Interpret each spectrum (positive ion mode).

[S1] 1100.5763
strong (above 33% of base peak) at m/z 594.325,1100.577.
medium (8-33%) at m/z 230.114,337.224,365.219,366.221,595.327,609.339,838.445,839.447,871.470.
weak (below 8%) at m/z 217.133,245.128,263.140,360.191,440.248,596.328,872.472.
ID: The ion is C55H78N11O13+. Likely class: Carboxylic acids and derivatives. tR 3.9 min.

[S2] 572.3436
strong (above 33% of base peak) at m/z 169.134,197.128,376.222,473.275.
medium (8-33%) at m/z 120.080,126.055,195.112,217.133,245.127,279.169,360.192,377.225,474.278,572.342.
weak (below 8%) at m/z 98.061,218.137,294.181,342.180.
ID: Peaks explained: 473.275 C25H37N4O5+, 217.133 C13H17N2O+, 197.128 C10H17N2O2+, 169.134 C9H17N2O+. Tentatively CC(C)CC(NC(=O)C(Cc1ccccc1)NC(=O)C1CCCN1C(=O)C1CCCN1C(=O)C(N)C(C)C)C(=O)O or a related isomer (C30H45N5O6, [M+H]+). Likely class: Polypeptides. tR 3.9 min.
Ranked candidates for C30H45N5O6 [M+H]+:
CC(C)CC(NC(=O)C(Cc1ccccc1)NC(=O)C1CCCN1C(=O)C1CCCN1C(=O)C(N)C(C)C)C(=O)O: 55%
CCC(C)C(NC(=O)C(Cc1ccccc1)NC(=O)C1CCCN1C(=O)C1CCCN1C(=O)C(N)C(C)C)C(=O)O (in silico): 5%
none of these: 40%

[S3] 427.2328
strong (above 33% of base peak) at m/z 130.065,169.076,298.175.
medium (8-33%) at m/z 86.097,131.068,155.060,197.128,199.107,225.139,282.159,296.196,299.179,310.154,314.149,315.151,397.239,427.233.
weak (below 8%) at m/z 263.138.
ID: By mass alone: 86.097 C5H12N+. Candidate ion formulas, none certain: C23H31N4O4+ 0.15. tR 3.9 min.

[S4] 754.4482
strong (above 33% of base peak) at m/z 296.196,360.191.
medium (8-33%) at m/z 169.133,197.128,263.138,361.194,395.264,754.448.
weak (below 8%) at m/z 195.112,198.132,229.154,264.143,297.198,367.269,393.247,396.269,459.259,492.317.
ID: Likely formula C39H59N7O8 ([M+H]+, ion C39H60N7O8+). Likely class: Polypeptides. tR 4.0 min.
Ranked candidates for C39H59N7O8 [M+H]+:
CC(C)C(N)C(=O)N1CCCC1C(=O)NC(C(=O)NC(C(=O)N1CCCC1C(=O)N1CCCC1C(=O)NC(Cc1ccccc1)C(=O)O)C(C)C)C(C)C (in silico): 12%
none of these: 88%

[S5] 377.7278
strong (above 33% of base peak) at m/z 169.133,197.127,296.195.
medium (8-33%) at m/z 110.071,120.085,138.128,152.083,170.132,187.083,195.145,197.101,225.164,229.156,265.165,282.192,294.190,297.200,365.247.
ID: By mass alone: 138.128 C9H16N+. tR 4.0 min.

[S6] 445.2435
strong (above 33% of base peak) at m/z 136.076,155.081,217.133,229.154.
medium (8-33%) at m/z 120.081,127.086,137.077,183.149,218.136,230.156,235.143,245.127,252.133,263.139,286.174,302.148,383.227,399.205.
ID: Losses from the precursor: C2H6O to 399.205. Candidate ion formulas, none certain: C23H33N4O5+ 0.09. tR 4.1 min.

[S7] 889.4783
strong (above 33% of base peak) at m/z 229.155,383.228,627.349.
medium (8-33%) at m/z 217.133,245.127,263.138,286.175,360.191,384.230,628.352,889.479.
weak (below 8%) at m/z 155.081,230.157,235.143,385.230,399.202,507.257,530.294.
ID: Assigned ions: 217.133 C13H17N2O+, 155.081 C7H11N2O2+. Tentatively CCC(C)C(NC(=O)C1CCCN1C(=O)CNC(=O)C1CCCN1C(=O)C(Cc1ccccc1)NC(=O)C1CCCN1C(=O)C(Cc1ccc(O)cc1)NC(=O)C(N)C(C)C)C(=O)O or a related isomer (C46H64N8O10, [M+H]+). Likely class: Carboxylic acids and derivatives. tR 4.1 min.
Ranked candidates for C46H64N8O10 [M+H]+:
CCC(C)C(NC(=O)C1CCCN1C(=O)CNC(=O)C1CCCN1C(=O)C(Cc1ccccc1)NC(=O)C1CCCN1C(=O)C(Cc1ccc(O)cc1)NC(=O)C(N)C(C)C)C(=O)O: 38%
none of these: 62%

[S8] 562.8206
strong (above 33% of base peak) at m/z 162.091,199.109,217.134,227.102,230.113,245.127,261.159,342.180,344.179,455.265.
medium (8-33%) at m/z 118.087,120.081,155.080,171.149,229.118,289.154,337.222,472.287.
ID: By mass alone: 118.087 C5H12NO2+. tR 4.1 min.

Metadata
Source given for the study: environmental samples
Instrument: maXis
Study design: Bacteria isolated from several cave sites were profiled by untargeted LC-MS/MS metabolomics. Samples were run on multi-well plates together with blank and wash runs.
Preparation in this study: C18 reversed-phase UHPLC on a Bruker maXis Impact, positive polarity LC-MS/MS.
Setting: cave
Material: bacterial isolate
Project: Cave Bacteria Metabolic Profiling
Keywords: Cave Bacteria
Accession: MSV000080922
